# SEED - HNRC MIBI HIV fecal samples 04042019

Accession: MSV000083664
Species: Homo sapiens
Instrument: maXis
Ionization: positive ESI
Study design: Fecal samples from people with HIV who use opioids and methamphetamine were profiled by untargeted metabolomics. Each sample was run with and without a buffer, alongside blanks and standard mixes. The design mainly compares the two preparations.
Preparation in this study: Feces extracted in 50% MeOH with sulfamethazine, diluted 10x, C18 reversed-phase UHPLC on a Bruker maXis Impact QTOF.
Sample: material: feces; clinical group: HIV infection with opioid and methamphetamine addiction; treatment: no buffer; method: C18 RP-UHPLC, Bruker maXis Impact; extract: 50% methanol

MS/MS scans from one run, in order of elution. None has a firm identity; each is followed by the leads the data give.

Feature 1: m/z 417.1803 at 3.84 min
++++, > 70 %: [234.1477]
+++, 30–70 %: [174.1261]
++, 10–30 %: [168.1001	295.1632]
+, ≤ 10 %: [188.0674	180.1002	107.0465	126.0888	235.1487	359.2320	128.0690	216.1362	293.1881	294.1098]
Composition C25H25N2O4+; not identified further. A better scan would help confirm this.

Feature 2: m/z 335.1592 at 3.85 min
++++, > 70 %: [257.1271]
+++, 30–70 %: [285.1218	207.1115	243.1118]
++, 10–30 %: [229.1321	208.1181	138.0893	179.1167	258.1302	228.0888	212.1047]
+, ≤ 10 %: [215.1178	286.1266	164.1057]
Reads as calcium adduct ion (CaC11H27N4O5+). Estimated probability 0.56.

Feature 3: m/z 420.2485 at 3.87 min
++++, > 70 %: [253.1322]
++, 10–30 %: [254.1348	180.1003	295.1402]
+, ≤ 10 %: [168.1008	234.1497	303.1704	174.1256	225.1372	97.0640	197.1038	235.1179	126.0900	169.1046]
Best ion formula, uncertain: C22H34N3O5+. A better scan would help confirm this.

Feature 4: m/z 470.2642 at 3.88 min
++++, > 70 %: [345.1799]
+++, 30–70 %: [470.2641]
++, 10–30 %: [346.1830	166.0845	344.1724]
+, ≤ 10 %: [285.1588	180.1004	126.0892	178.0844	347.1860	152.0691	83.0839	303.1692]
Tentative formulas, best first: C26H36N3O5+ (94% of fragment height). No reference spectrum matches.

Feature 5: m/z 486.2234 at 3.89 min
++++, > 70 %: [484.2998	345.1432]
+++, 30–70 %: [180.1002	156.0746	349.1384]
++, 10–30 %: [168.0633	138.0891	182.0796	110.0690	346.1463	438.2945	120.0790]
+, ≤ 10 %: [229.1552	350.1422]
By mass alone: 156.0746 C6H10N3O2+, 120.0790 C8H10N+. No confident formula. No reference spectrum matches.

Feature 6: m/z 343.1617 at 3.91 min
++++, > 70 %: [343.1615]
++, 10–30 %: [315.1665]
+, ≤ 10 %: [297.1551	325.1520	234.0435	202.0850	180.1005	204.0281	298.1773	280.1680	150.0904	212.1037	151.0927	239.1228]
Precursor loses CH2O2 to 297.1551. Best ion formula, uncertain: C17H24N2NaO4+. Estimated probability 0.56.

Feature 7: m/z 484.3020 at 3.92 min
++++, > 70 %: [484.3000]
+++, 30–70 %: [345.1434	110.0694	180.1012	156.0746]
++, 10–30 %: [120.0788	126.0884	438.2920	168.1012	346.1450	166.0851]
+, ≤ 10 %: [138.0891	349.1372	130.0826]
Precursor loses CH2O2 to 438.2920. By mass alone: 168.1012 C9H14NO2+, 156.0746 C6H10N3O2+, 120.0788 C8H10N+. No confident formula. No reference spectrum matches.

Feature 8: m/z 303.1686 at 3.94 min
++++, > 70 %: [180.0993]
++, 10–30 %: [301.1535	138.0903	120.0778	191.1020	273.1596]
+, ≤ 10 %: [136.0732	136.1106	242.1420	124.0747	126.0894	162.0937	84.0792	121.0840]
Best ion formula, uncertain: C17H23N2O3+. Possibly formed in the source. Estimated probability 0.86.

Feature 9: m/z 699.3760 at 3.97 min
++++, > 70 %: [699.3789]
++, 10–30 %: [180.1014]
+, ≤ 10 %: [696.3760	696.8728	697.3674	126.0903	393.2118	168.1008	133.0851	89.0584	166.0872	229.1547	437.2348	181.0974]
By mass alone: 133.0851 C6H13O3+, 89.0584 C4H9O2+. No confident formula. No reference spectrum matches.

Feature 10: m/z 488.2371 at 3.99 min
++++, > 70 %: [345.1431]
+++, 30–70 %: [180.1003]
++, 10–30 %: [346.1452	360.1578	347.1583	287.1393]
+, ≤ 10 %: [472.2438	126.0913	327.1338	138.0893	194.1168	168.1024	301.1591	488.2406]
Best ion formula, uncertain: C25H34N3O7+. A better scan would help confirm this. Estimated probability 0.86.

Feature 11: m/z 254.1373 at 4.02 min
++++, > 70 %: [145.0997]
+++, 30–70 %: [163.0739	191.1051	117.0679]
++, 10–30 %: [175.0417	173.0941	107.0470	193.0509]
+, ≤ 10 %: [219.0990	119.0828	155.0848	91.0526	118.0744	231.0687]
Precursor loses C3H9NO2 to 163.0739. Likely Ibuprofen carboxy acid, CC(Cc1ccc(C(C)C(=O)O)cc1)C(=O)O (C13H16O4, [M+NH4]+). Likely class: Phenylpropanoic acids. Estimated probability 0.84.
Possible structures for C13H16O4 [M+NH4]+ (probability): Ibuprofen carboxy acid, CC(Cc1ccc(C(C)C(=O)O)cc1)C(=O)O (0.84) | 2-[3-(1-carboxyethyl)-5-methylphenyl]propanoic acid, Cc1cc(C(C)C(=O)O)cc(C(C)C(=O)O)c1 (0.04) | something else (0.12)

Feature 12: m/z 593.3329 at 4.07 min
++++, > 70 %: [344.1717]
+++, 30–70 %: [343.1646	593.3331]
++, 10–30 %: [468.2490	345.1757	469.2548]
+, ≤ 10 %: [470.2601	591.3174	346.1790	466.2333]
Ion C33H45N4O6+, likely [M+H]+ of C33H44N4O6; structure open. Likely class: Tetrapyrroles and derivatives. Estimated probability 0.88.
Possible structures for C33H44N4O6 [M+H]+ (probability): CCC1=C(C)C(=O)NC1CC1=NC(=Cc2[nH]c(CC3NC(=O)C(CC)C3C)c(C)c2CCC(=O)O)C(CCC(=O)O)=C1C (in silico) (0.12) | CCC=C(C)C(Cc1[nH]c(C=C2N=C(CC3NC(=O)C(C)=C3CC)C(C)=C2CCC(=O)O)c(CCC(=O)O)c1C)NC=O (0.04) | something else (0.84)

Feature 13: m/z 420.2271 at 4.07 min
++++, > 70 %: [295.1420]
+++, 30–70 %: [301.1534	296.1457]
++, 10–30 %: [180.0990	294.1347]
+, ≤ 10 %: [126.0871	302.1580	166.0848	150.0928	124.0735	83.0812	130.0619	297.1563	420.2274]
Best ion formula, uncertain: C25H30N3O3+. Estimated probability 0.56.

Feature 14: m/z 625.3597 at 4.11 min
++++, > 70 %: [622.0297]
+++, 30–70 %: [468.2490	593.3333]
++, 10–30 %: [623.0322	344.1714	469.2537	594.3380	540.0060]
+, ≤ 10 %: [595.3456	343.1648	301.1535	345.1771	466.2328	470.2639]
Ion C34H49N4O7+, likely [M+H]+ of C34H48N4O7; structure open.

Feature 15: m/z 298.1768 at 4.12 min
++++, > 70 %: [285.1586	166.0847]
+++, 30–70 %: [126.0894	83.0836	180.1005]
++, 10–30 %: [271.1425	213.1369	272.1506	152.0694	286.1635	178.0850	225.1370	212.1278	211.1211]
By mass alone: 152.0694 C8H10NO2+, 83.0836 C6H11+. No confident formula. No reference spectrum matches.

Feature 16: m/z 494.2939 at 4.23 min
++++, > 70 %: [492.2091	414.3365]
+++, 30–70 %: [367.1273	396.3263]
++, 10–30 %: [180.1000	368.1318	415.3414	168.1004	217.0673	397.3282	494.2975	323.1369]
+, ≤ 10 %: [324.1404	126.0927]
Best ion formula, uncertain: C27H44NO5S+. A better scan would help confirm this. Some main peaks are unassigned, so the spectrum may be mixed.

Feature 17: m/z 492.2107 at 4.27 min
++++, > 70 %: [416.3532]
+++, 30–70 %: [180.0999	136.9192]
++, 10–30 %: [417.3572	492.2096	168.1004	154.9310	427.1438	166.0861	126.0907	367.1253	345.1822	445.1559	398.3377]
By mass alone: 126.0907 C7H12NO+. No confident formula. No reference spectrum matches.

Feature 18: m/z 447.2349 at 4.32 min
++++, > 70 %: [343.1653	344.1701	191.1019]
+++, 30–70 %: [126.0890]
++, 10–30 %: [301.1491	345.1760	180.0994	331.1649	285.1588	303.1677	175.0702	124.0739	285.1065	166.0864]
[M+Na]+ of C23H36O7; a weak lead is pravastatin, CCC(C)C(=O)OC1CC(O)C=C2C=CC(C)C(CCC(O)CC(O)CC(=O)O)C21 or something close to it. A better scan would help confirm this. Estimated probability 0.54.
Possible structures for C23H36O7 [M+Na]+ (probability): pravastatin, CCC(C)C(=O)OC1CC(O)C=C2C=CC(C)C(CCC(O)CC(O)CC(=O)O)C21 (0.22) | CCC(C)C(=O)OC1CC=CC2=CC(O)C(C)C(CCC(O)CC(O)CC(=O)O)C21 (0.09) | CCC(C)C(=O)OC1(O)CC(O)C=C2C=CC(C)C(CCCCC(O)CC(=O)O)C21 (0.06) | CC(C)CC(=O)OC1CC(O)C=C2C=CC(C)C(CCC(O)CC(O)CC(=O)O)C21 (0.04) | something else (0.59)

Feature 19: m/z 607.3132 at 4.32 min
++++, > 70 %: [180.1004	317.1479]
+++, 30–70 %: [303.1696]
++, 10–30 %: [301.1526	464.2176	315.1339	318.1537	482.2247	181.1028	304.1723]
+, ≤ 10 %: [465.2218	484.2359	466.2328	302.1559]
Ion C33H43N4O7+, likely [M+H]+ of C33H42N4O7; structure open. Likely class: Tetrapyrroles and derivatives. Estimated probability 0.83.

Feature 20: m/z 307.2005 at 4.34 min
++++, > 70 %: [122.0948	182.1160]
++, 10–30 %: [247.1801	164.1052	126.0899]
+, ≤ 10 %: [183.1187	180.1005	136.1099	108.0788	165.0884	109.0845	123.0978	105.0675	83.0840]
Best ion formula, uncertain: C17H27N2O3+. Estimated probability 0.51.

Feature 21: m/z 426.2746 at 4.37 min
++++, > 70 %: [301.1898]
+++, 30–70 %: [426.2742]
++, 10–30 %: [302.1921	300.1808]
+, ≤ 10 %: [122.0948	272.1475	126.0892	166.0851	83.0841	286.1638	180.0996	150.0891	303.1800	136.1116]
By mass alone: 122.0948 C8H12N+. Tentative formulas, best first: C25H36N3O3+ (79% of fragment height). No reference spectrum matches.

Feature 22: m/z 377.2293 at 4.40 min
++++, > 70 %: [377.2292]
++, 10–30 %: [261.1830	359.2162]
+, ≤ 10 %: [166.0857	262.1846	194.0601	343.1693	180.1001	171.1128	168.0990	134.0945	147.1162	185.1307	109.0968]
Precursor loses H2O to 359.2162. By mass alone: 147.1162 C11H15+, 134.0945 C9H12N+. No confident formula. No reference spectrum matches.

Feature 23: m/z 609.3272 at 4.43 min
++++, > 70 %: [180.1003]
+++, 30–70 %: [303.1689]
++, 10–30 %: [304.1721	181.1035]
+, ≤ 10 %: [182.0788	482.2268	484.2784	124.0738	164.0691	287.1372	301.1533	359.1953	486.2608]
Ion C33H45N4O7+, likely [M+H]+ of C33H44N4O7; structure open. Likely class: Tetrapyrroles and derivatives. Estimated probability 0.86.
Possible structures for C33H44N4O7 [M+H]+ (probability): CCC1=C(C)C(Cc2[nH]c(Cc3[nH]c(CC4NC(=O)C(C)=C4CCO)c(C)c3CCC(=O)O)c(CCC(=O)O)c2C)NC1=O (0.30) | CC=C1C(=O)NC(Cc2[nH]c(Cc3[nH]c(=CC4NC(=O)C(C)C4CC)c(=CO)c3CCC(=O)O)c(CCC(=O)O)c2C)C1C (0.04) | CCC1C(=O)NC(Cc2[nH]c(Cc3[nH]c(C=C4NC(=O)C(C)C4CC)c(C)c3CCC(=O)O)c(CCC(=O)O)c2C)C1=CO (0.04) | something else (0.62)

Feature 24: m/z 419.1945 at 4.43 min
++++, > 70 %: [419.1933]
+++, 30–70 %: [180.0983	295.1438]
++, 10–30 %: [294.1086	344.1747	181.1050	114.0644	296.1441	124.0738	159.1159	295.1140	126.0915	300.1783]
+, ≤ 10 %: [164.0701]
By mass alone: 159.1159 C12H15+, 114.0644 C4H8N3O+. No confident formula. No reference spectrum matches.

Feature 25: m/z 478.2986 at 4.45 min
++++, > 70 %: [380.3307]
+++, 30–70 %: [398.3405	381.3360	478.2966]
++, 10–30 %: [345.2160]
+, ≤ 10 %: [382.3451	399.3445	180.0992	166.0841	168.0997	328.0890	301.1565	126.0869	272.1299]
Precursor loses SO3 to 398.3405. Best ion formula, uncertain: C27H44NO4S+.

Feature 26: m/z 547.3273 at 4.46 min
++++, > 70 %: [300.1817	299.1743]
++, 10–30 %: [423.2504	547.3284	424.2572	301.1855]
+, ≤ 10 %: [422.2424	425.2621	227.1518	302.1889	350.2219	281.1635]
Ion C32H43N4O4+, likely [M+H]+ of C32H42N4O4; structure open. Estimated probability 0.80.

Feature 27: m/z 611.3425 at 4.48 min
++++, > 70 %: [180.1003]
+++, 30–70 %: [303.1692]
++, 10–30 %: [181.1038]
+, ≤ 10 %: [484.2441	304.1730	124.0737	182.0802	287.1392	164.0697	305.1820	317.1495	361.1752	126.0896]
Ion C33H47N4O7+, likely [M+H]+ of C33H46N4O7; structure open. Estimated probability 0.85.

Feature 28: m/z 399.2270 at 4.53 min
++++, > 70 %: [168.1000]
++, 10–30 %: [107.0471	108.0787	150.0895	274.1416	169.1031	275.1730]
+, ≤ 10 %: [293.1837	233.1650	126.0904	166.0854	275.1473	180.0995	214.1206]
Ion C23H31N2O4+, likely [M+H]+ of C23H30N2O4; structure open. Estimated probability 0.85.

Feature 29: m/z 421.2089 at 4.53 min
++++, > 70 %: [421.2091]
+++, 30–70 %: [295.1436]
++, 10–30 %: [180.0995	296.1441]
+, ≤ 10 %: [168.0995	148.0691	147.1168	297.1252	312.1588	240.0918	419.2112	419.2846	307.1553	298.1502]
No confident formula. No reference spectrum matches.
